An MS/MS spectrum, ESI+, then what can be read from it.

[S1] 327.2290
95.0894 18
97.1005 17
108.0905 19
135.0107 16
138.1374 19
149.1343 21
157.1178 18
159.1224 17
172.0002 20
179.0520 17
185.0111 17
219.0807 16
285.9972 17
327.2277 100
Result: Ion formula probably C20H32NaO2+. A better scan would help confirm this. Much of the strong signal is not assigned to this ion. Retention 11.6 min.

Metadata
Organisms in the study include: Homo sapiens, Rattus norvegicus
Mass spectrometer: maXis
Preparation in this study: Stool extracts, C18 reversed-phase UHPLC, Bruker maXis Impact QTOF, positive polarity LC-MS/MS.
Run details: material: stool; method: C18 RP-UHPLC, positive mode, Bruker maXis Impact
Study: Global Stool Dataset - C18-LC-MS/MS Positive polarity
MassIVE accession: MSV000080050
